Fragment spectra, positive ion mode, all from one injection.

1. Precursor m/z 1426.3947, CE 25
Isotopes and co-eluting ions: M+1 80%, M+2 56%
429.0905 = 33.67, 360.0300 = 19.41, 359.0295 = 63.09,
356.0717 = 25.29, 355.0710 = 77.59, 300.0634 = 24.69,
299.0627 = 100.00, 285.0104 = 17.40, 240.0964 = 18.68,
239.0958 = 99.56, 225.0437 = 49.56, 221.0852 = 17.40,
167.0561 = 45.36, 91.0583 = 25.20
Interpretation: Reads as siloxane background ion. Observed at 997 s.

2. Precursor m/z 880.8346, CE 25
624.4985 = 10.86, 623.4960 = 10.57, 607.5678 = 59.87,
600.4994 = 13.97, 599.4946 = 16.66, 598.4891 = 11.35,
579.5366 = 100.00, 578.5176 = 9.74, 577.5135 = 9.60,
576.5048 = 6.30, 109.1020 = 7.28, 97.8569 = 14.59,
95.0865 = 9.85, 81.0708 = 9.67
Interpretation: Composition C55H110NO6+; not identified further. The spectrum may be mixed. Observed at 990 s.

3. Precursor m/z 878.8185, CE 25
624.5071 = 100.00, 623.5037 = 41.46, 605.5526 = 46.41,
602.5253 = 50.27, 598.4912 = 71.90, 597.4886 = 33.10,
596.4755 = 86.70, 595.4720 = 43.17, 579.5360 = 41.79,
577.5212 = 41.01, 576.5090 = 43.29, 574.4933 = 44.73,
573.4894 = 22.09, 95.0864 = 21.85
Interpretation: Ion formula probably C55H108NO6+. This scan alone may not settle the call. The spectrum may be mixed. Observed at 988 s.

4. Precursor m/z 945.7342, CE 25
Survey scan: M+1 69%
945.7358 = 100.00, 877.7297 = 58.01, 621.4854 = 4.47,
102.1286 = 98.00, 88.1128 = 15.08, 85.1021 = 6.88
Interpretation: Composition C59H102KO6+; not identified further. Another ion of the same compound would help confirm this. Observed at 999 s.

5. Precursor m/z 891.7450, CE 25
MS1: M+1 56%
891.7444 = 100.00 precursor, 623.5035 = 4.67 C39H68NaO4+, 621.4880 = 0.85 C39H66NaO4+,
611.5045 = 4.89 C38H68NaO4+, 609.4879 = 5.57 C38H66NaO4+, 601.5230 = 2.32,
599.5053 = 0.67 C37H68NaO4+, 589.5211 = 3.00 C36H70NaO4+, 587.5057 = 2.99,
222.9249 = 1.16, 99.0879 = 0.62, 99.0798 = 3.53,
95.0864 = 1.07 C7H11+, 81.0709 = 1.31 C6H9+
Interpretation: Ion formula probably C56H100NaO6+. Observed at 1000 s.

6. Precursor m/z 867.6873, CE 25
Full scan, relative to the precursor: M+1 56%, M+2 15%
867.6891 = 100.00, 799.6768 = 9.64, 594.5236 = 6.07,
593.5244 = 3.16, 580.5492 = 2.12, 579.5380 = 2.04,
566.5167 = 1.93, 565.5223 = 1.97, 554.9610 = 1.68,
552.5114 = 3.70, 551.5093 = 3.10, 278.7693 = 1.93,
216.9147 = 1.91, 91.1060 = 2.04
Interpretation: Composition C53H96KO6+; not identified further. Another ion of the same compound would help confirm this. Observed at 987 s.

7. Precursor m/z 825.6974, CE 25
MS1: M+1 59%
825.6968 = 100.00 precursor, 597.4880 = 3.99 C37H66NaO4+, 575.5045 = 2.49 C35H68NaO4+,
571.4717 = 3.52, 569.4548 = 5.80, 552.5085 = 5.98,
551.5045 = 4.01 C33H68NaO4+, 549.4894 = 2.32 C33H66NaO4+, 547.4742 = 3.31,
545.4557 = 1.88, 543.4406 = 1.65 C33H60NaO4+, 523.4744 = 1.51,
521.4571 = 1.16 C31H62NaO4+, 95.0865 = 1.36 C7H11+
Interpretation: Composition C51H94NaO6+; not identified further. Likely class: Glycerolipids. Observed at 987 s.

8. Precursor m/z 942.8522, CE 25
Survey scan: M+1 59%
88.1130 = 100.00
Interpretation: Ion formula probably C60H112NO6+. This scan alone may not settle the call. Observed at 989 s.

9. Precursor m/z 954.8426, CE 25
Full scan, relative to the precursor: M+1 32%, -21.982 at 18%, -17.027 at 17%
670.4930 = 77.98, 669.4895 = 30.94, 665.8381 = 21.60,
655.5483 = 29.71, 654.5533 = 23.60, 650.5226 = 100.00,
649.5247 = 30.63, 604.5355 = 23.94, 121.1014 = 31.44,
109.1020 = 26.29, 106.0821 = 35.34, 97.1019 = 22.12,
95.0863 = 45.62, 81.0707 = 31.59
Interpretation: Composition C61H110NO6+; not identified further. What was isolated is the M+2 isotope of that ion. Observed at 1001 s.

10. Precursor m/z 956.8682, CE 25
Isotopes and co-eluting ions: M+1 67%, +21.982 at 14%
291.2328 = 4.68, 102.1286 = 100.00, 85.1021 = 7.16 C6H13+
Interpretation: Ion formula probably C61H114NO6+. Observed at 989 s.

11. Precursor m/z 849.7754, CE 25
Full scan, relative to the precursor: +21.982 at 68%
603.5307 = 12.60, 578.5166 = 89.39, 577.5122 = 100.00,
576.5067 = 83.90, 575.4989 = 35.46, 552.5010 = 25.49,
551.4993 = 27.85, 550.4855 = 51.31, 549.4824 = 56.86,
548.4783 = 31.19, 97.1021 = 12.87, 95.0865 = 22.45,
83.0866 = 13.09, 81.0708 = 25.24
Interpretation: Ion formula probably C53H102NO6+. What was isolated is the M+1 isotope of that ion. Observed at 986 s.

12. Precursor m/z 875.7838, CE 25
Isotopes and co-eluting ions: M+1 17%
603.5283 = 8.52, 602.5170 = 48.19 C38H68NO4+, 601.5131 = 57.47 C38H67NO4+•,
600.5099 = 32.84, 578.5162 = 74.17, 577.5123 = 100.00 C36H67NO4+•,
576.5074 = 70.07, 575.5008 = 27.44, 574.4913 = 8.05,
263.2376 = 8.27, 109.1020 = 14.79 C8H13+, 95.0864 = 21.78 C7H11+,
83.0865 = 8.75 C6H11+, 81.0708 = 23.71 C6H9+
Interpretation: Ion formula probably C54H103N2O6+. Observed at 992 s.
Structure candidates for C54H99NO6 [M+NH4]+, most likely first: CCCCCC=CCC=CCCCCCCCC(=O)OC(COC(=O)CCCCCCCC=CCCCCCCCN)COC(=O)CCCCCCCCCCCCCCC (in silico): 0.07; CCCCCC=CCC=CCCCCCCCC(=O)OCC(COC(=O)CCCCCCCC=CCCCCCCCN)OC(=O)CCCCCCCCCCCCCCC (in silico): 0.04; other: 0.89

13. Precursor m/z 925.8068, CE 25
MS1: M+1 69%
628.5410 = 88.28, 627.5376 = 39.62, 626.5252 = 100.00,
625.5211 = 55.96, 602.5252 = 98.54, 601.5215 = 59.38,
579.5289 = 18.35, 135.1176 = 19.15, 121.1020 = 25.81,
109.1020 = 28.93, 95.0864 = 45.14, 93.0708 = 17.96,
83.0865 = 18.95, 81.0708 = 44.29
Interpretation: Composition C59H106NO6+; not identified further. What was isolated is the M+1 isotope of that ion. Observed at 996 s.

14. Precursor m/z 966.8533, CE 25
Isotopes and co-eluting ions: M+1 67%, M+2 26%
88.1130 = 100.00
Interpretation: Ion formula probably C62H112NO6+. This scan alone may not settle the call. Observed at 984 s.

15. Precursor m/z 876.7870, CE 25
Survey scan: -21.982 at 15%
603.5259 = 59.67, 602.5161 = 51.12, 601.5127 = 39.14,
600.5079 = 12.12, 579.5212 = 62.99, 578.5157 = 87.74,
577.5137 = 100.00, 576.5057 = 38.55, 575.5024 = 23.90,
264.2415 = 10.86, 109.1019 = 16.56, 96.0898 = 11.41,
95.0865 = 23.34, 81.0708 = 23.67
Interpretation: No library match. No confident formula. Small ions: 109.1019 C8H13+, 95.0865 C7H11+, 81.0708 C6H9+. Observed at 992 s.

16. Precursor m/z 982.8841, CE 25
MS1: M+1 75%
102.1286 = 100.00, 85.1021 = 7.17 C6H13+
Interpretation: Ion formula probably C63H116NO6+. This scan alone may not settle the call. Observed at 1002 s.

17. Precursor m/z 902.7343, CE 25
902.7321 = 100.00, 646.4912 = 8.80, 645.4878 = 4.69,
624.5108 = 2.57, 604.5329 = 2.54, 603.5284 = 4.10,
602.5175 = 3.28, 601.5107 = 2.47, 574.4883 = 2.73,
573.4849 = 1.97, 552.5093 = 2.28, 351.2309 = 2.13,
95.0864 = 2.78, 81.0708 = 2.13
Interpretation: Ion formula probably C57H98NaO6+. What was isolated is the M+1 isotope of that ion. The spectrum may be mixed. Observed at 994 s.

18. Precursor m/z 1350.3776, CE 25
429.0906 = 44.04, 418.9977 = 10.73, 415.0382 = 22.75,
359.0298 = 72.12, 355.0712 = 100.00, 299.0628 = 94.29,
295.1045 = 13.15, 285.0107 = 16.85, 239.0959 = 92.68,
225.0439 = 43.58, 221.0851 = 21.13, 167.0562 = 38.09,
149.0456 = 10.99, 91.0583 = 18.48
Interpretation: Reads as siloxane background ion. Observed at 984 s.

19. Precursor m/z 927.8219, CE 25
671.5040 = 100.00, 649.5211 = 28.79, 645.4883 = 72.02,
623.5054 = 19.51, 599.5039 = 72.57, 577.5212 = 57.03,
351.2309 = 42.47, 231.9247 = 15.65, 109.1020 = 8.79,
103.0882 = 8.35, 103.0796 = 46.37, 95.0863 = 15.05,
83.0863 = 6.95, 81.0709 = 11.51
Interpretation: Composition C59H108NO6+; not identified further. What was isolated is the M+1 isotope of that ion. The spectrum may be mixed. Observed at 994 s.

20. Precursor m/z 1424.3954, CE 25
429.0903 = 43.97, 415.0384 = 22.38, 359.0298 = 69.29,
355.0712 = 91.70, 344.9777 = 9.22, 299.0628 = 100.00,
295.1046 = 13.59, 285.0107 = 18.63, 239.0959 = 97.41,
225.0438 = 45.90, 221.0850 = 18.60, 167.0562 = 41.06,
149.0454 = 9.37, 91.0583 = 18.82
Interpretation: Reads as siloxane background ion. Observed at 997 s.

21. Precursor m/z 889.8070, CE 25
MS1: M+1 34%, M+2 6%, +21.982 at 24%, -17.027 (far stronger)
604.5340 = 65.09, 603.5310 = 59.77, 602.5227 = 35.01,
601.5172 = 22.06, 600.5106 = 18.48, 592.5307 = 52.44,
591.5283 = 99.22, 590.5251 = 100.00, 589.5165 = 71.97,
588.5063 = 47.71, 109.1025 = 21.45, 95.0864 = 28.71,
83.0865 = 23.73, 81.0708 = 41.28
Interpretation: Composition C56H106NO6+; not identified further. What was isolated is the M+1 isotope of that ion. Observed at 1001 s.

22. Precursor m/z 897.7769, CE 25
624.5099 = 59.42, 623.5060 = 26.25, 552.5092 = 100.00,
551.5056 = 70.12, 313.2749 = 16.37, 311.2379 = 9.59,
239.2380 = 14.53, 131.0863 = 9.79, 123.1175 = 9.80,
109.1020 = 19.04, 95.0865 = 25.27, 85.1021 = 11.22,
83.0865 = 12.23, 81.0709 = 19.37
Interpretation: Composition C57H102NO6+; not identified further. What was isolated is the M+1 isotope of that ion. Observed at 995 s.

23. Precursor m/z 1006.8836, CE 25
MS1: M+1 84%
102.1286 = 100.00, 85.1021 = 6.42 C6H13+
Interpretation: Ion formula probably C65H116NO6+. Observed at 995 s.

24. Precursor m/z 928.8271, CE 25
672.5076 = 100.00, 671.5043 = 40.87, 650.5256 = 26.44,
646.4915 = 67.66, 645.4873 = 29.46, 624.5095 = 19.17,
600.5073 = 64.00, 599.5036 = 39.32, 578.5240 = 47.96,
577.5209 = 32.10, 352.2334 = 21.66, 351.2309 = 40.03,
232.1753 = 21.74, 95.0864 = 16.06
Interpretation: Ion formula probably C59H108NO6+. What was isolated is the M+2 isotope of that ion. The spectrum may be mixed. Observed at 994 s.

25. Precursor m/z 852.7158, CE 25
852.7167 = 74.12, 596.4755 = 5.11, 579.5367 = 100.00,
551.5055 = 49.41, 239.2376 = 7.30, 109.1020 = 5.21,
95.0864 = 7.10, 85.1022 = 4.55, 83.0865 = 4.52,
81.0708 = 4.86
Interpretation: Ion formula probably C53H96NaO6+. The spectrum may be mixed. Observed at 995 s.

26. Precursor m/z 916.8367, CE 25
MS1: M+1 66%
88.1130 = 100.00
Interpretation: Ion formula probably C58H110NO6+. Likely class: Glycerolipids. Observed at 989 s.

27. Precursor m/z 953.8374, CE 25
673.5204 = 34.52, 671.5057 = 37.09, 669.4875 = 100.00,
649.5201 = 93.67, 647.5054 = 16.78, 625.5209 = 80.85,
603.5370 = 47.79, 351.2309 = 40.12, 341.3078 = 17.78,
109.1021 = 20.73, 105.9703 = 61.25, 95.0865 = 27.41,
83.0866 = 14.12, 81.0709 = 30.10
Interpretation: Ion formula probably C61H110NO6+. What was isolated is the M+1 isotope of that ion. The spectrum may be mixed. Observed at 998 s.

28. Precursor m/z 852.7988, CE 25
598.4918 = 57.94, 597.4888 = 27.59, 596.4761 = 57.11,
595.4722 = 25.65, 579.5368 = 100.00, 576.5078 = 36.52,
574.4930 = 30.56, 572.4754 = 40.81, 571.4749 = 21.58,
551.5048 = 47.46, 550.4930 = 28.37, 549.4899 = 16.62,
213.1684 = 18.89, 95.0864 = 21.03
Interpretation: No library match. No confident formula. Small ions: 95.0864 C7H11+. The spectrum may be mixed. Observed at 988 s.

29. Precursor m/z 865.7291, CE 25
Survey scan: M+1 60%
865.7285 = 100.00 precursor, 623.5043 = 2.42 C39H68NaO4+, 609.4878 = 3.51 C38H66NaO4+,
601.5244 = 1.40 C39H69O4+, 597.4879 = 2.85 C37H66NaO4+, 587.5049 = 1.66 C36H68NaO4+,
585.4876 = 3.96, 583.4734 = 3.24 C36H64NaO4+, 575.5062 = 1.65,
563.5056 = 2.46 C34H68NaO4+, 561.4886 = 1.77 C34H66NaO4+, 109.1021 = 0.58 C8H13+,
95.0865 = 0.94 C7H11+, 81.0707 = 0.77 C6H9+
Interpretation: Composition C54H98NaO6+; not identified further. Likely class: Glycerolipids. Observed at 1000 s.

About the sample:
Organism or sample type: Mus musculus
Acquired on: Thermo Q Exactive Plus Orbitrap
Treatment: high-fat diet
Genotype: wild type
Material: liver
Time: 16 weeks
Method: positive mode, reversed phase C18
This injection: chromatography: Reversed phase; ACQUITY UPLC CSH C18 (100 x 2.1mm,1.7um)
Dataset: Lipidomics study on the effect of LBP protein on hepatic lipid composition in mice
